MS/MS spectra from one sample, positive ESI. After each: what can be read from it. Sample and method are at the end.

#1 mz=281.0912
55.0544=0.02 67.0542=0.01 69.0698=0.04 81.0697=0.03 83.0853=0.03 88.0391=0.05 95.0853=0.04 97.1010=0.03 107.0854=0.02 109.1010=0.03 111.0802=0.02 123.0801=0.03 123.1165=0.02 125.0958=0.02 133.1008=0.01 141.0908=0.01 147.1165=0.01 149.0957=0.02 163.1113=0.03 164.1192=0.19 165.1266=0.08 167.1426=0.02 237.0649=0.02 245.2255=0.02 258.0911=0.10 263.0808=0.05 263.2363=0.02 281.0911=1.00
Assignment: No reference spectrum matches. No formula scored well. Neutral losses: H2O to 263.0808. By mass alone: 149.0957 C10H13O+, 141.0908 C8H13O2+, 133.1008 C10H13+, 125.0958 C8H13O+, 123.0801 C8H11O+, 111.0802 C7H11O+, 107.0854 C8H11+, 97.1010 C7H13+, 95.0853 C7H11+, 88.0391 C3H6NO2+, 83.0853 C6H11+, 81.0697 C6H9+, 69.0698 C5H9+, 67.0542 C5H7+, 55.0544 C4H7+. Observed at 224 s.

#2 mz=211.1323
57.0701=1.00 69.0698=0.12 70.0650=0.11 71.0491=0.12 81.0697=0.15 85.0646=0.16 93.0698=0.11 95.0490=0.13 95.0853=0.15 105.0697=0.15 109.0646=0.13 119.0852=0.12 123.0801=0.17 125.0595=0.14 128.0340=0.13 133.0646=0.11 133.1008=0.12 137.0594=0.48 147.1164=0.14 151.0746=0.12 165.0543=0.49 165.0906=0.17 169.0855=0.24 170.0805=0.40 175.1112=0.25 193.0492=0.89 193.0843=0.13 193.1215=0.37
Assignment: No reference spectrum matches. No formula scored well. Neutral losses: H2O to 193.1215, 2 H2O to 175.1112, C3H6 to 169.0855, C2H6O to 165.0906. By mass alone: 147.1164 C11H15+, 133.1008 C10H13+, 125.0595 C7H9O2+, 123.0801 C8H11O+, 119.0852 C9H11+, 109.0646 C7H9O+, 105.0697 C8H9+, 95.0853 C7H11+, 95.0490 C6H7O+, 93.0698 C7H9+, 85.0646 C5H9O+, 81.0697 C6H9+, 71.0491 C4H7O+, 69.0698 C5H9+, 57.0701 C4H9+. Observed at 135 s.

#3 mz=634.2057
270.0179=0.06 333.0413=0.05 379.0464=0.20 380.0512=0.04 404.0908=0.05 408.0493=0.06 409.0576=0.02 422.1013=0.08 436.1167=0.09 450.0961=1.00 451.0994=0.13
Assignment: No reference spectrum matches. Ranked ion formulas (unconfirmed): C37H32NO9+ (92% of fragment height). Under C37H32NO9+: peaks explained: 450.0961 C27H16NO6+, 436.1167 C27H18NO5+, 422.1013 C26H16NO5+, 404.0908 C26H14NO4+. Observed at 179 s.

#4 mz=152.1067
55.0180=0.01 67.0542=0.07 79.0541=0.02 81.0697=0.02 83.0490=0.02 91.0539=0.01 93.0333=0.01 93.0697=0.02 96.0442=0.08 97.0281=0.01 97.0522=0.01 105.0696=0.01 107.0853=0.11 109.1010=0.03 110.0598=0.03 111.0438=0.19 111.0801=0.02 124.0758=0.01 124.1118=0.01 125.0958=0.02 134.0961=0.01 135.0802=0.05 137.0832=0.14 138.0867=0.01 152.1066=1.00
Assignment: Likely formula C9H13NO ([M+H]+, ion C9H14NO+). Observed at 237 s.
Possible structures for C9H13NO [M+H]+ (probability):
3-methyl-2,3,4,4a,5,7a-hexahydrocyclopenta[c]pyridin-1-one, CC1CC2CC=CC2C(=O)N1 (0.04)
3-methyl-1,4,5,6,7,7a-hexahydroindol-2-one, CC1=C2CCCCC2NC1=O (0.04)
4-amino-2,3,6-trimethylphenol, Cc1cc(N)c(C)c(C)c1O (0.04)
something else (0.88)
Peak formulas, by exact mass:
152.1066 = precursor
137.0832 = C8H11NO+•
135.0802 = C9H11O+ (NH3 lost)
125.0958 = C8H13O+ (HCN lost)
124.1118 = C8H14N+ (CO lost)
111.0801 = C7H11O+ (C2H3N lost)
110.0598 = C6H8NO+ (C3H6 lost)
109.1010 = C8H13+ (HNCO lost)
107.0853 = C8H11+ (CH3NO lost)
96.0442 = C5H6NO+ (C4H8 lost)
93.0697 = C7H9+ (C2H5NO lost)
93.0333 = C6H5O+ (C3H9N lost)
83.0490 = C5H7O+ (C4H7N lost)
81.0697 = C6H9+ (C3H5NO lost)
79.0541 = C6H7+ (C3H7NO lost)
67.0542 = C5H7+ (C4H7NO lost)

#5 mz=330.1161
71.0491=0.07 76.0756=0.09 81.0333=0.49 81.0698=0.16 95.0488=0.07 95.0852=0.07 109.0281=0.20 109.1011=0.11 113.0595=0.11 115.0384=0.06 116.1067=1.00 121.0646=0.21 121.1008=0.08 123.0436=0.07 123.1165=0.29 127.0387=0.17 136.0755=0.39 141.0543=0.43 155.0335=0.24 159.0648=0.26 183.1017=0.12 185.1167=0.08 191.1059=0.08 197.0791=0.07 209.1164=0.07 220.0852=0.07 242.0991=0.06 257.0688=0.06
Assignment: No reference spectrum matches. No formula scored well. By mass alone: 159.0648 C7H11O4+, 155.0335 C7H7O4+, 141.0543 C7H9O3+, 136.0755 C8H10NO+, 127.0387 C6H7O3+, 123.1165 C9H15+, 123.0436 C7H7O2+, 121.0646 C8H9O+, 116.1067 C6H14NO+, 115.0384 C5H7O3+, 113.0595 C6H9O2+, 109.1011 C8H13+, 109.0281 C6H5O2+, 95.0852 C7H11+, 95.0488 C6H7O+, 81.0698 C6H9+, 81.0333 C5H5O+, 76.0756 C3H10NO+, 71.0491 C4H7O+. Often a marker: 136.0755 (tyrosine immonium); isomers are possible. Observed at 156 s.

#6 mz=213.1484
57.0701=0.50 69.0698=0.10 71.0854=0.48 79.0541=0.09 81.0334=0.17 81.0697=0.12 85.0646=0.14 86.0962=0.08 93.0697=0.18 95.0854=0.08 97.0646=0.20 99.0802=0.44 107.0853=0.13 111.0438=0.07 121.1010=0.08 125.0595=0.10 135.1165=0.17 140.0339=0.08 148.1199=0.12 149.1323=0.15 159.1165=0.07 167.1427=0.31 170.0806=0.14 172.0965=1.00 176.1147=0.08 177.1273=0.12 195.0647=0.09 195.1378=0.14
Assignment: The ion is C12H21O3+. Observed at 228 s.
Peak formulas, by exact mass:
195.1378 = C12H19O2+ (H2O lost)
177.1273 = C12H17O+ (2 H2O lost)
167.1427 = C11H19O+ (CH2O2 lost)
159.1165 = C12H15+ (3 H2O lost)
149.1323 = C11H17+ (CH2O2 + H2O lost)
135.1165 = C10H15+ (C2H6O3 lost)
125.0595 = C7H9O2+ (C5H12O lost)
111.0438 = C6H7O2+ (C6H14O lost)
107.0853 = C8H11+ (C4H10O3 lost)
99.0802 = C6H11O+ (C6H10O2 lost)
97.0646 = C6H9O+ (C6H12O2 lost)
95.0854 = C7H11+ (C5H10O3 lost)
93.0697 = C7H9+ (C5H12O3 lost)
85.0646 = C5H9O+ (C7H12O2 lost)
81.0697 = C6H9+ (C6H12O3 lost)
81.0334 = C5H5O+ (C7H16O2 lost)
79.0541 = C6H7+ (C6H14O3 lost)
71.0854 = C5H11+ (C7H10O3 lost)
69.0698 = C5H9+ (C7H12O3 lost)
57.0701 = C4H9+ (C8H12O3 lost)

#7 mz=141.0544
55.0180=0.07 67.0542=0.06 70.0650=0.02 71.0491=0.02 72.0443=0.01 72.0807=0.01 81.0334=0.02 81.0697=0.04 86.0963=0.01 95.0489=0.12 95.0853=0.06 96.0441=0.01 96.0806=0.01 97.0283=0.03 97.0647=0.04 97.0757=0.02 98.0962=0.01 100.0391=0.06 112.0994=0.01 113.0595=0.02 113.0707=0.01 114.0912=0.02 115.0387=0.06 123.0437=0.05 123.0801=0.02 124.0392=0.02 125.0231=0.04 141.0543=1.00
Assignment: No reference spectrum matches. No formula scored well. Neutral losses: H2O to 123.0437, CO2 to 97.0647, CH2O2 to 95.0489, C2H2O3 to 67.0542. By mass alone: 125.0231 C6H5O3+, 123.0437 C7H7O2+, 115.0387 C5H7O3+, 113.0595 C6H9O2+, 100.0391 C4H6NO2+, 97.0647 C6H9O+, 97.0283 C5H5O2+, 96.0441 C5H6NO+, 95.0489 C6H7O+, 81.0697 C6H9+, 81.0334 C5H5O+, 72.0443 C3H6NO+, 71.0491 C4H7O+, 67.0542 C5H7+, 55.0180 C3H3O+. Observed at 257 s.

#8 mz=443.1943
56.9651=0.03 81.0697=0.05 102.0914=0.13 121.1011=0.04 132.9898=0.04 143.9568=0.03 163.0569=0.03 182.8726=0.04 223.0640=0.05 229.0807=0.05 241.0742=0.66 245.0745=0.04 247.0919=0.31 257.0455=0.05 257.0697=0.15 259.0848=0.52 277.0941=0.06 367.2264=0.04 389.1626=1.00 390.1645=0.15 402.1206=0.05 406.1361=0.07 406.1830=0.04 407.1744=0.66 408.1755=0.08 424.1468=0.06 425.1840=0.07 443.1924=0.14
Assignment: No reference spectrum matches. Ranked ion formulas (unconfirmed): C19H31N4O6S+ (80% of fragment height). Neutral losses: 2 H2O to 407.1744, 3 H2O to 389.1626. By mass alone: 102.0914 C5H12NO+. Observed at 128 s.

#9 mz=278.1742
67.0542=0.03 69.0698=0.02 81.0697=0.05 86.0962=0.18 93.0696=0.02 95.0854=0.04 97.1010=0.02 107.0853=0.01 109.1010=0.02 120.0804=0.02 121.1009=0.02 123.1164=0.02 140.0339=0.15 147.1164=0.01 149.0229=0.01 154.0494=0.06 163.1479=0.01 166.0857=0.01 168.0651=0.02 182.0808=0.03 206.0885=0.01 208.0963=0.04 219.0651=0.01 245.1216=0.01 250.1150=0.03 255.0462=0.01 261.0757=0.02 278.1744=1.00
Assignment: Likely formula C16H23NO3 ([M+H]+, ion C16H24NO3+). Observed at 169 s.
Possible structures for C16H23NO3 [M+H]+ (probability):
Cordypyridone B, C=CC1(C)CC(C)CC(C)C1c1c(O)ccn(O)c1=O (0.32)
CC1CC(C)C2c3c(ccn(O)c3=O)OC(C)C2(C)C1 (0.16)
C=CCC1CC(C)CC(C)C1c1c(O)ccn(O)c1=O (0.12)
Hypocrellutin A, CC1CC(C)C2c3c(ccn(O)c3=O)OC(C)(C1)C2C (0.10)
something else (0.30)
Peak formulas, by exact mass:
278.1744 = precursor
208.0963 = C11H14NO3+ (C5H10 lost)
182.0808 = C9H12NO3+ (C7H12 lost)
168.0651 = C8H10NO3+ (C8H14 lost)
166.0857 = C9H12NO2+ (C7H12O lost)
163.1479 = C12H19+ (C4H5NO3 lost)
154.0494 = C7H8NO3+ (C9H16 lost)
149.0229 = C8H5O3+ (C8H19N lost)
147.1164 = C11H15+ (C5H9NO3 lost)
140.0339 = C6H6NO3+ (C10H18 lost)
123.1164 = C9H15+ (C7H9NO3 lost)
120.0804 = C8H10N+ (C8H14O3 lost)
109.1010 = C8H13+ (C8H11NO3 lost)
107.0853 = C8H11+ (C8H13NO3 lost)
97.1010 = C7H13+ (C9H11NO3 lost)
95.0854 = C7H11+ (C9H13NO3 lost)
93.0696 = C7H9+ (C9H15NO3 lost)
86.0962 = C5H12N+ (C11H12O3 lost)
81.0697 = C6H9+ (C10H15NO3 lost)
69.0698 = C5H9+
67.0542 = C5H7+

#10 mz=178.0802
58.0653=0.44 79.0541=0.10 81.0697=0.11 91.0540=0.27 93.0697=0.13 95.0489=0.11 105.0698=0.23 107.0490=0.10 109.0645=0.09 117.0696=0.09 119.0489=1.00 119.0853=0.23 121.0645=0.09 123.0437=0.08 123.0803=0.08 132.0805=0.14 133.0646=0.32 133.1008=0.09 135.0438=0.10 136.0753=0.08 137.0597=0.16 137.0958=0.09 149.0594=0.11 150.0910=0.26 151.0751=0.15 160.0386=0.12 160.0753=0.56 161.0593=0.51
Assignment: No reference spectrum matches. No formula scored well. By mass alone: 133.1008 C10H13+, 119.0853 C9H11+, 117.0696 C9H9+, 105.0698 C8H9+. Observed at 163 s.

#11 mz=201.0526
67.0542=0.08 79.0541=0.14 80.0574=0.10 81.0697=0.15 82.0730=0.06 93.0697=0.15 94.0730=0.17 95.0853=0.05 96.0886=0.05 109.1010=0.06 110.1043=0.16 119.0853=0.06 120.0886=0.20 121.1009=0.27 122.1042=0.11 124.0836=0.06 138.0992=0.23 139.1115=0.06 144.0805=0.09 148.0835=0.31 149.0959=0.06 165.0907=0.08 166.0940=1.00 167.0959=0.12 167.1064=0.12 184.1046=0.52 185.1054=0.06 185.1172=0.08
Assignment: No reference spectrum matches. No formula scored well. By mass alone: 93.0697 C7H9+, 81.0697 C6H9+, 79.0541 C6H7+, 67.0542 C5H7+. Observed at 95 s.

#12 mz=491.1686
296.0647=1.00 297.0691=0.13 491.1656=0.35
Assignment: Tentative composition C26H28NaO8+. This ion alone may not settle the call. Observed at 248 s.
Peak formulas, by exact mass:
491.1656 = precursor
296.0647 = C15H13NaO5+•

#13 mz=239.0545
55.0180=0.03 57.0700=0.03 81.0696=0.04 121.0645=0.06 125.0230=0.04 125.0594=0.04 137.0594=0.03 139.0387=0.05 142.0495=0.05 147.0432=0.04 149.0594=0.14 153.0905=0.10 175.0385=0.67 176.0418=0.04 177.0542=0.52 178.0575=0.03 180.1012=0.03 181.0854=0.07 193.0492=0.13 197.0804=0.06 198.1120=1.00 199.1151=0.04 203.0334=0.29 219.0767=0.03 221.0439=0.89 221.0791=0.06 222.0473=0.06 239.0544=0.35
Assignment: Likely formula C11H10O6 ([M+H]+, ion C11H11O6+). Observed at 133 s.
Peak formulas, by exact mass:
239.0544 = precursor
221.0439 = C11H9O5+ (H2O lost)
203.0334 = C11H7O4+ (2 H2O lost)
193.0492 = C10H9O4+ (CH2O2 lost)
177.0542 = C10H9O3+ (CH2O3 lost)
175.0385 = C10H7O3+ (CH2O2 + H2O lost)
149.0594 = C9H9O2+ (C2H2O4 lost)
139.0387 = C7H7O3+ (C4H4O3 lost)
125.0230 = C6H5O3+ (C5H6O3 lost)
121.0645 = C8H9O+ (C3H2O5 lost)

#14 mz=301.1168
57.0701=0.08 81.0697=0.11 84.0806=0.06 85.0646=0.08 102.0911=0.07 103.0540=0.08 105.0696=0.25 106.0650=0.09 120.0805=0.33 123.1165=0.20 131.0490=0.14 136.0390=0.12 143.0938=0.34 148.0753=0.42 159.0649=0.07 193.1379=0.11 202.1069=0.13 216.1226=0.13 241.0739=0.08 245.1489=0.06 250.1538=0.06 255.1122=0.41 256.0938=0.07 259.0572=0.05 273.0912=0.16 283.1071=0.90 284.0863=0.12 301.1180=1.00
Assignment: Likely formula C16H16N2O4 ([M+H]+, ion C16H17N2O4+). Observed at 159 s.
Peak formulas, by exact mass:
301.1180 = precursor
283.1071 = C16H15N2O3+ (H2O lost)
255.1122 = C15H15N2O2+ (CH2O2 lost)
159.0649 = C7H11O4+ (C9H6N2 lost)
148.0753 = C9H10NO+ (C7H7NO3 lost)
136.0390 = C7H6NO2+ (C9H11NO2 lost)
131.0490 = C9H7O+ (C7H10N2O3 lost)
120.0805 = C8H10N+ (C8H7NO4 lost)
106.0650 = C7H8N+ (C9H9NO4 lost)
105.0696 = C8H9+ (C8H8N2O4 lost)
103.0540 = C8H7+ (C8H10N2O4 lost)
85.0646 = C5H9O+
84.0806 = C5H10N+
81.0697 = C6H9+
57.0701 = C4H9+

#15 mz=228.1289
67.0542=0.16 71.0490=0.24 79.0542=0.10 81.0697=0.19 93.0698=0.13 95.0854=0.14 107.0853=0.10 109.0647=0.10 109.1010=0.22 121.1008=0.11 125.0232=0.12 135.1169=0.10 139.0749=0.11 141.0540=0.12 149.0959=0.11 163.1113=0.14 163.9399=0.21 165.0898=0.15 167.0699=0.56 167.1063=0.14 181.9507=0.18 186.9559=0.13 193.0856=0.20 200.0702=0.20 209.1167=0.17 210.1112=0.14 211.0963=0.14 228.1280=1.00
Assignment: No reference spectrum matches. No formula scored well. Observed at 128 s.

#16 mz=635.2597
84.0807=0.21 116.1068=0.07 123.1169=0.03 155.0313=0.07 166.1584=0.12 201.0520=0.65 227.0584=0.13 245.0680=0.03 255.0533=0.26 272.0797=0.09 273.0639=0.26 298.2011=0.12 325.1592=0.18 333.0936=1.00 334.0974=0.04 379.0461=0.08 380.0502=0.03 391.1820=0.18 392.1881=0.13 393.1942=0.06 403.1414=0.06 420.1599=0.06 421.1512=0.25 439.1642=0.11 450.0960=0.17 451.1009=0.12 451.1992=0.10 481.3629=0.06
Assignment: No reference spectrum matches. No formula scored well. By mass alone: 166.1584 C11H20N+, 116.1068 C6H14NO+, 84.0807 C5H10N+. Often a marker: 84.0807 (lysine or pipecolate immonium); isomers are possible. Observed at 186 s.

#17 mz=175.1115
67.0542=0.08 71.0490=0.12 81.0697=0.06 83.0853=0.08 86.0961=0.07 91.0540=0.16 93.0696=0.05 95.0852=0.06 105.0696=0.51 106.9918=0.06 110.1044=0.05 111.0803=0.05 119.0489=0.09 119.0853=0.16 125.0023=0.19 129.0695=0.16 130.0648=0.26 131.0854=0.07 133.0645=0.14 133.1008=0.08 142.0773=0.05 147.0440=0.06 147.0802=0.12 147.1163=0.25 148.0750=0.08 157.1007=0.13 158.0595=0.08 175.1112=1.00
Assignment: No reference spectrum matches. No formula scored well. Neutral losses: H2O to 157.1007, CO to 147.1163, C3H6 to 133.0645, C2H6O to 129.0695. By mass alone: 157.1007 C12H13+, 147.1163 C11H15+, 133.1008 C10H13+, 131.0854 C10H11+, 130.0648 C9H8N+, 129.0695 C10H9+, 119.0853 C9H11+, 105.0696 C8H9+, 95.0852 C7H11+, 93.0696 C7H9+, 91.0540 C7H7+, 83.0853 C6H11+, 81.0697 C6H9+, 71.0490 C4H7O+, 67.0542 C5H7+. Often a marker: 130.0648 (indole methylene), 91.0540 (benzyl or tropylium); isomers are possible. Observed at 119 s.

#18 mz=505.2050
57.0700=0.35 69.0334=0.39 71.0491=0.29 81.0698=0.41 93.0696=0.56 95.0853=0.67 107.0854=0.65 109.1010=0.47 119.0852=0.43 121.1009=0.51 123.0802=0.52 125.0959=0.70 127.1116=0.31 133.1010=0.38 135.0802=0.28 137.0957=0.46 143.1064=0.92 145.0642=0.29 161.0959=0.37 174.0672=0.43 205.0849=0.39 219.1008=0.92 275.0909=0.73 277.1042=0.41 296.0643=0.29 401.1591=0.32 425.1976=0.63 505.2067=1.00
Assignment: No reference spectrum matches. No formula scored well. By mass alone: 143.1064 C8H15O2+, 137.0957 C9H13O+, 135.0802 C9H11O+, 133.1010 C10H13+, 127.1116 C8H15O+, 125.0959 C8H13O+, 123.0802 C8H11O+, 119.0852 C9H11+, 109.1010 C8H13+, 107.0854 C8H11+, 95.0853 C7H11+, 93.0696 C7H9+, 81.0698 C6H9+, 71.0491 C4H7O+, 69.0334 C4H5O+, 57.0700 C4H9+. Observed at 249 s.

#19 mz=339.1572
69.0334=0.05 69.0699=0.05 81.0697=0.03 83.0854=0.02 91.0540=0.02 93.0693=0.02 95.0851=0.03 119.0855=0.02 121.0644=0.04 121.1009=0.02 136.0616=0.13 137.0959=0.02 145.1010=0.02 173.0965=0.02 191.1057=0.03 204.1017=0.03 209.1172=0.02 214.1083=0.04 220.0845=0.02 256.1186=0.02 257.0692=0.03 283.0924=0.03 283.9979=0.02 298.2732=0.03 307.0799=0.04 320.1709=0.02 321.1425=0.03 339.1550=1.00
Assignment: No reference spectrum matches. No formula scored well. By mass alone: 145.1010 C11H13+, 137.0959 C9H13O+, 136.0616 C5H6N5+, 121.0644 C8H9O+, 119.0855 C9H11+, 95.0851 C7H11+, 93.0693 C7H9+, 91.0540 C7H7+, 83.0854 C6H11+, 81.0697 C6H9+, 69.0699 C5H9+, 69.0334 C4H5O+. Often a marker: 136.0616 (protonated adenine); isomers are possible. Observed at 156 s.

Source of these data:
Species: Alternaria
Mass spectrometer: Q Exactive
Extract: ethyl acetate
Method: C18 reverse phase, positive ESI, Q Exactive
Time: 3 weeks
Material: fungal culture extract
Dataset: Chemical and Genetic Fungal Diversity
Repository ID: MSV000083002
